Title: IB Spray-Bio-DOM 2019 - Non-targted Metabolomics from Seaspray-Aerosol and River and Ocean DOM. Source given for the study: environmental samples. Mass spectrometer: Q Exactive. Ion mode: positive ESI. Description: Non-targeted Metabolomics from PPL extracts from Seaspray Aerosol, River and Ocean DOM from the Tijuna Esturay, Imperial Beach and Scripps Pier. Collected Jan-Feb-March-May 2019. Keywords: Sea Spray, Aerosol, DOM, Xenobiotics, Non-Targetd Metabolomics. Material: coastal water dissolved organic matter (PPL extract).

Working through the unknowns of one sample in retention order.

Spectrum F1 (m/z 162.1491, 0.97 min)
162.1491 | 100.0 (C8H20NO2+ (precursor))
144.1385 | 14.5 (C8H18NO+ (H2O lost))
88.0759 | 12.5 (C4H10NO+ (C4H10O lost))
84.9599 | 9.6
102.0915 | 6.3 (C5H12NO+ (C3H8O lost))
106.0864 | 5.7 (C4H12NO2+ (C4H8 lost))
102.9704 | 2.6
86.0966 | 2.1 (C5H12N+ (C3H8O2 lost))
84.0810 | 2.0 (C5H10N+ (C3H10O2 lost))
85.0650 | 1.7 (C5H9O+ (C3H11NO lost))
143.9970 | 1.4
118.1229 | 1.4 (C6H16NO+ (C2H4O lost))
120.9809 | 1.3
101.0599 | 1.3
88.0396 | 0.9
100.1122 | 0.9 (C6H14N+ (C2H6O2 lost))
102.0553 | 0.8
116.0530 | 0.7
Interpretation: C8H20NO2+; most likely C8H19NO2 as [M+H]+. No structure assigned.
Ranked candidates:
2-[butyl(2-hydroxyethyl)amino]ethanol, CCCCN(CCO)CCO as [M+H]+, p=0.12
octanoate, CCCCCCCC(=O)O as [M+NH4]+, p=0.04
not listed, p=0.84

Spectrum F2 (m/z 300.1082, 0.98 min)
85.0286 | 100.0 (C4H5O2+)
300.1098 | 52.5 (C13H18NO7+ (precursor))
89.0599 | 52.4 (C4H9O2+)
133.0861 | 30.1
283.1755 | 22.4
162.0222 | 17.5
168.1134 | 15.8
116.0707 | 9.3 (C5H10NO2+)
177.1127 | 8.8
241.0341 | 6.6 (C10H9O7+ (C3H9N lost))
144.1020 | 6.6 (C7H14NO2+)
130.0500 | 5.5 (C5H8NO3+)
199.1079 | 4.3
84.0447 | 4.1 (C4H6NO+)
283.1283 | 4.0
Interpretation: Ion formula probably C13H18NO7+. This ion alone may not settle the call.

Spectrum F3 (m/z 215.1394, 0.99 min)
215.1398 | 100.0 (C10H19N2O3+ (precursor))
139.0729 | 16.9
101.0599 | 11.6 (C5H9O2+)
198.1127 | 5.3 (C10H16NO3+ (NH3 lost))
197.1282 | 5.3 (C10H17N2O2+ (H2O lost))
100.0758 | 5.2 (C5H10NO+)
84.0810 | 4.4 (C5H10N+)
197.0928 | 4.3
169.1337 | 4.3 (C9H17N2O+ (CH2O2 lost))
169.0982 | 4.2 (C8H13N2O2+ (C2H6O lost))
151.0732 | 4.0
116.0707 | 3.9 (C5H10NO2+ (C5H9NO lost))
155.0810 | 3.2 (C7H11N2O2+ (C3H8O lost))
174.0553 | 3.2
137.0711 | 2.3 (C7H9N2O+ (C3H10O2 lost))
169.0604 | 2.2
198.0766 | 2.0
153.0889 | 2.0
Interpretation: C10H19N2O3+; most likely C10H18N2O3 as [M+H]+. No structure assigned. Likely class: Carboxylic acids and derivatives.

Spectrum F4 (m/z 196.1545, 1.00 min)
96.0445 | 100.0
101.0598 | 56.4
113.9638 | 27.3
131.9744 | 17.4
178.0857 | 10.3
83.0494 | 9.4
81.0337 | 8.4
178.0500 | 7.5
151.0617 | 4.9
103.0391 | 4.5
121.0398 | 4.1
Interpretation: Ion formula probably C8H22NO4+. This ion alone may not settle the call.

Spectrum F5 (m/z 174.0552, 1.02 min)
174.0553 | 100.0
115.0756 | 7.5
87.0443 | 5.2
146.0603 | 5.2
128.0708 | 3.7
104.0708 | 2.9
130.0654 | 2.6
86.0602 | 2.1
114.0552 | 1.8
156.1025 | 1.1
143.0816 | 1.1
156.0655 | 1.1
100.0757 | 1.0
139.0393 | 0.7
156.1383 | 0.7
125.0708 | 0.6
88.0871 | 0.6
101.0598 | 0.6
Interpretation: C10H8NO2+; most likely C10H7NO2 as [M+H]+. No structure assigned.

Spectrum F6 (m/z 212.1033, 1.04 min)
212.1036 | 100.0 (C9H14N3O3+ (precursor))
89.0599 | 82.4 (C4H9O2+)
195.1231 | 59.1
166.0979 | 47.3 (C8H12N3O+ (CH2O2 lost))
133.0861 | 37.7
107.0703 | 8.4 (C4H11O3+)
194.1174 | 7.0
177.1129 | 6.7
151.0969 | 6.5
195.0780 | 6.4
184.1086 | 6.2 (C8H14N3O2+ (CO lost))
194.0813 | 5.6
125.0236 | 4.3 (C6H5O3+ (C3H9N3 lost))
152.0708 | 4.2 (C8H10NO2+ (CH4N2O lost))
138.1027 | 3.9 (C7H12N3+ (C2H2O3 lost))
194.0940 | 3.9
194.0448 | 3.6
87.0442 | 3.4 (C4H7O2+)
Interpretation: C9H14N3O3+; most likely C9H13N3O3 as [M+H]+. No structure assigned.

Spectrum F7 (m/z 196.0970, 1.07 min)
196.0968 | 100.0 (C10H14NO3+ (precursor))
96.0445 | 59.4 (C5H6NO+)
113.9638 | 51.9
131.9744 | 34.6
101.0599 | 32.9 (C5H9O2+ (C5H5NO lost))
103.0391 | 15.9 (C4H7O3+ (C6H7N lost))
109.0762 | 13.4
81.0338 | 12.9 (C5H5O+)
168.1021 | 11.9 (C9H14NO2+ (CO lost))
178.0858 | 11.1 (C10H12NO2+ (H2O lost))
178.0499 | 10.9
89.0599 | 10.2 (C4H9O2+)
90.0630 | 8.6
110.0602 | 7.2 (C6H8NO+ (C4H6O2 lost))
168.0656 | 6.5 (C8H10NO3+ (C2H4 lost))
83.0493 | 5.8 (C5H7O+)
150.0554 | 5.3 (C8H8NO2+ (C2H6O lost))
150.0915 | 5.3 (C9H12NO+ (CH2O2 lost))
Interpretation: Ion formula probably C10H14NO3+.

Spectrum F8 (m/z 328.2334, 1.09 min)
283.1760 | 100.0 (C12H27O7+ (C2H7N lost))
89.0599 | 85.6 (C4H9O2+)
133.0862 | 71.4
248.0343 | 43.6
185.0920 | 22.1
177.1129 | 21.3 (C8H17O4+)
222.0187 | 10.9
195.0771 | 10.0
152.0714 | 8.6 (C8H10NO2+)
116.0710 | 8.0
84.0810 | 7.9
284.1964 | 7.6
213.0879 | 7.4
328.2314 | 7.0 (C14H34NO7+ (precursor))
310.1373 | 6.3
192.0083 | 5.6
310.0561 | 5.4
264.0860 | 4.8
Interpretation: [M+NH4]+ of C14H30O7; best candidate, uncertain: CCOCCOCCOCCOCCOCCOCCO. Likely class: Organooxygen compounds.
Ranked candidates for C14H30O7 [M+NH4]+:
CCOCCOCCOCCOCCOCCOCCO, p=0.56
not listed, p=0.44

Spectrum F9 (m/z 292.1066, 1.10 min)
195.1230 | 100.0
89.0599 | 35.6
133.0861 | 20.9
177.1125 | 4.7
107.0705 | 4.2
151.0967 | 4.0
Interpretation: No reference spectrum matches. Formula: undetermined. Low-mass fragments fit 89.0599 C4H9O2+.

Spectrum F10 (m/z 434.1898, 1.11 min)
434.1900 | 100.0 (C17H32N5O4S2+ (precursor))
169.0975 | 23.9 (C8H13N2O2+)
201.0695 | 14.8
323.1578 | 11.3 (C12H27N4O2S2+)
127.0867 | 9.2 (C6H11N2O+)
416.1799 | 7.0 (C17H30N5O3S2+ (H2O lost))
392.1796 | 4.9 (C15H30N5O3S2+ (C2H2O lost))
148.0605 | 4.7 (C5H10NO4+)
257.1975 | 4.2 (C12H25N4O2+)
96.0446 | 4.2 (C5H6NO+)
306.1311 | 4.0 (C12H24N3O2S2+)
126.0553 | 3.6 (C6H8NO2+)
272.1431 | 3.5 (C12H22N3O2S+)
374.1694 | 3.5
240.1710 | 3.3 (C12H22N3O2+)
84.0810 | 2.9 (C5H10N+)
235.0575 | 2.9
183.1132 | 2.9 (C9H15N2O2+)
Interpretation: C17H32N5O4S2+; most likely C17H31N5O4S2 as [M+H]+. No structure assigned. Likely class: Carboxylic acids and derivatives.

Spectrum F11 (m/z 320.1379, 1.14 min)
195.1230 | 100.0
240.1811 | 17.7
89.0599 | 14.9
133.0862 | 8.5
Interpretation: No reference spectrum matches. Formula: undetermined. Losses from the precursor: SO3 to 240.1811. Low-mass fragments fit 89.0599 C4H9O2+.

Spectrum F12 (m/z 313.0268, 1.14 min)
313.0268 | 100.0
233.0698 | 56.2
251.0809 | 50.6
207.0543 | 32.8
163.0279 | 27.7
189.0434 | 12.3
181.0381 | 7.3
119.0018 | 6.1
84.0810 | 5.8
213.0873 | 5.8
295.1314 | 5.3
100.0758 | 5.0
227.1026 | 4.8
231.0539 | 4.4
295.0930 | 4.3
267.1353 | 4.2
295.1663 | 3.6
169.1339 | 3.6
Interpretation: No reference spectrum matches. Formula: undetermined. Losses from the precursor: SO3 to 233.0698. Low-mass fragments fit 100.0758 C5H10NO+, 84.0810 C5H10N+.

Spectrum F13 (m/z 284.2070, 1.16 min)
239.1496 | 100.0 (C10H23O6+ (C2H7N lost))
89.0599 | 77.2 (C4H9O2+)
133.0862 | 57.2
87.0443 | 22.1 (C4H7O2+)
145.0497 | 21.3 (C6H9O4+)
266.1404 | 11.8
177.1126 | 10.5
266.1106 | 10.2
84.0811 | 9.4
110.0715 | 9.2
117.0552 | 8.8 (C5H9O3+)
238.1178 | 8.2
231.0870 | 8.1
266.0665 | 7.5
101.0599 | 7.2 (C5H9O2+)
191.0552 | 6.8
115.0393 | 6.8 (C5H7O3+)
128.0711 | 6.6
Interpretation: C12H30NO6+; most likely C12H26O6 as [M+NH4]+. No structure assigned. Likely class: Organooxygen compounds. A better scan would help confirm this.
Ranked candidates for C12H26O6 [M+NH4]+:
3,6,9,12,15-Pentaoxaheptadecan-1-ol, CCOCCOCCOCCOCCOCCO, p=0.49
not listed, p=0.51

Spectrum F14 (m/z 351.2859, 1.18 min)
160.1335 | 100.0 (C8H18NO2+)
218.1756 | 77.0 (C11H24NO3+)
351.2860 | 29.7 (C17H39N2O5+ (precursor))
142.1230 | 14.9 (C8H16NO+)
84.0809 | 6.7 (C5H10N+)
Interpretation: [M+H]+ of C17H38N2O5; best candidate, uncertain: CC(O)COC(C)CN(CCN(CC(C)O)CC(C)O)CC(C)O.
Ranked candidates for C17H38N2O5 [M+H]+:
CC(O)COC(C)CN(CCN(CC(C)O)CC(C)O)CC(C)O, p=0.62
not listed, p=0.38

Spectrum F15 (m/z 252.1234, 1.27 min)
252.1235 | 100.0 (C13H18NO4+ (precursor))
136.0620 | 19.9
152.0706 | 10.8 (C8H10NO2+)
234.1123 | 9.5 (C13H16NO3+ (H2O lost))
166.0864 | 8.1 (C9H12NO2+ (C4H6O2 lost))
87.0443 | 6.5 (C4H7O2+)
117.0549 | 6.2 (C5H9O3+)
101.0599 | 5.2 (C5H9O2+)
88.0759 | 5.2 (C4H10NO+)
206.1172 | 4.9 (C12H16NO2+ (CH2O2 lost))
103.0393 | 3.1 (C4H7O3+)
234.0767 | 3.0
206.0814 | 2.9 (C11H12NO3+ (C2H6O lost))
192.1024 | 2.9 (C11H14NO2+ (C2H4O2 lost))
237.0827 | 2.4
216.1026 | 2.0 (C13H14NO2+ (2 H2O lost))
152.1074 | 1.9 (C9H14NO+)
211.1085 | 1.9
Interpretation: The ion is C13H18NO4+.

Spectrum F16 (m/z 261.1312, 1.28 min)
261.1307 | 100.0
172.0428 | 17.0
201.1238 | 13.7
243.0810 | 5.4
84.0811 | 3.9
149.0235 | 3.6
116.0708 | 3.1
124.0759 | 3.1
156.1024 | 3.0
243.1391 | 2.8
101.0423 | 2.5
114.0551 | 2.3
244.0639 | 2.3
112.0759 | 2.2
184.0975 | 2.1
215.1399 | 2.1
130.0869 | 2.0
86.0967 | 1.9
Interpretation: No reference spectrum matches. Formula: undetermined. Low-mass fragments fit 156.1024 C8H14NO2+, 130.0869 C6H12NO2+, 124.0759 C7H10NO+, 116.0708 C5H10NO2+, 114.0551 C5H8NO2+, 112.0759 C6H10NO+, 86.0967 C5H12N+, 84.0811 C5H10N+.

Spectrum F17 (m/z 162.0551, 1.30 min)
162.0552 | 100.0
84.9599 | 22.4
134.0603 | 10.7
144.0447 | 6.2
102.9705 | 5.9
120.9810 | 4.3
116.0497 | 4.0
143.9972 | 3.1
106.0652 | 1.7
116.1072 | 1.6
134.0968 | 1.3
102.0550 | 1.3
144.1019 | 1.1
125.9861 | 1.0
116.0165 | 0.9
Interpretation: Ion formula probably C9H8NO2+.

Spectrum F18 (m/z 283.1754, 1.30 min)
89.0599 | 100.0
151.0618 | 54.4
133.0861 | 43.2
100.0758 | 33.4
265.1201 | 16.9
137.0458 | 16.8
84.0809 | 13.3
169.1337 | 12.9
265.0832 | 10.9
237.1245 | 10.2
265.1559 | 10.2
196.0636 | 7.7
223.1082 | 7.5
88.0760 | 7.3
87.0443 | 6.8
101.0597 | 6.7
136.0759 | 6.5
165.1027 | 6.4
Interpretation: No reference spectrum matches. Formula: undetermined. Low-mass fragments fit 169.1337 C9H17N2O+, 165.1027 C9H13N2O+, 151.0618 C6H7N4O+, 137.0458 C5H5N4O+, 136.0759 C8H10NO+, 100.0758 C5H10NO+, 89.0599 C4H9O2+, 88.0760 C4H10NO+, 84.0809 C5H10N+.

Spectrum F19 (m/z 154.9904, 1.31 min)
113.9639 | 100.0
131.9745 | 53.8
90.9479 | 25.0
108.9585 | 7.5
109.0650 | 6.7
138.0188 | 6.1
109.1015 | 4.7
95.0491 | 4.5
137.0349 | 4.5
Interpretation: Likely iron adduct ion: FeC4H7N2O+.

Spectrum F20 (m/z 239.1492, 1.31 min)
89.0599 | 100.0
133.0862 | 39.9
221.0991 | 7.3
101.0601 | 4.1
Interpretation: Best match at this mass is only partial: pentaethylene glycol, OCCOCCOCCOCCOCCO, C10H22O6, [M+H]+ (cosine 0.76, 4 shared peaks). Ranked ion formulas (unconfirmed): C10H23O6+ 0.66. The first would be C10H22O6 as [M+H]+. If C10H23O6+: peaks explained: 101.0601 C5H9O2+, 89.0599 C4H9O2+.

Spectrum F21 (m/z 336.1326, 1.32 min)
239.1494 | 100.0 (C10H23O6+ (H3NO3S lost))
89.0599 | 43.6 (C4H9O2+)
133.0862 | 37.7
177.1123 | 6.7 (C8H17O4+)
Interpretation: [M+NH4]+ of C10H22O9S; best candidate, uncertain: O=S(=O)(O)OCCOCCOCCOCCOCCO.
Ranked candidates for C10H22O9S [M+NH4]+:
O=S(=O)(O)OCCOCCOCCOCCOCCO, p=0.69
not listed, p=0.31

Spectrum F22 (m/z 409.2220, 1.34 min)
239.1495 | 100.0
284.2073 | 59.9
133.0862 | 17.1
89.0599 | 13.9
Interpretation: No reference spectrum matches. Formula: undetermined. Low-mass fragments fit 89.0599 C4H9O2+.

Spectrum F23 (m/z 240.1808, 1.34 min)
195.1231 | 100.0 (C8H19O5+ (C2H7N lost))
89.0599 | 64.2 (C4H9O2+)
133.0862 | 30.8
222.0408 | 13.0
222.0763 | 11.0
90.0632 | 10.5
222.1113 | 10.4
101.0600 | 8.0 (C5H9O2+)
107.0706 | 7.3 (C4H11O3+)
151.0969 | 7.0 (C6H15O4+ (C4H11NO lost))
194.0795 | 6.5
194.1183 | 6.3
177.1127 | 5.9 (C8H17O4+ (C2H9NO lost))
194.0455 | 5.7
134.0897 | 5.4
122.0603 | 4.9
85.0651 | 4.9 (C5H9O+)
140.0345 | 4.7
Interpretation: C10H26NO5+; most likely C10H22O5 as [M+NH4]+. No structure assigned. Likely class: Organooxygen compounds.
Ranked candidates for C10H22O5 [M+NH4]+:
3,6,9,12-Tetraoxatetradecan-1-ol, CCOCCOCCOCCOCCO, p=0.43
not listed, p=0.57

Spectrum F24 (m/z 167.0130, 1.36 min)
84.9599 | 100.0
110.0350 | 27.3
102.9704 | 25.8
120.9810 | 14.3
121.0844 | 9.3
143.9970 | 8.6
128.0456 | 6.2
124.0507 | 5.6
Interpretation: Likely inorganic or metal-containing ion.

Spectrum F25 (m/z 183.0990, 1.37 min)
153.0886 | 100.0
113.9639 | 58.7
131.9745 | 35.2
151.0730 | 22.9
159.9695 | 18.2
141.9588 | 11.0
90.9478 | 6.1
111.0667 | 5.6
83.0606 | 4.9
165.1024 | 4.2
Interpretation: Likely inorganic or metal-containing ion. A better scan would help confirm this.
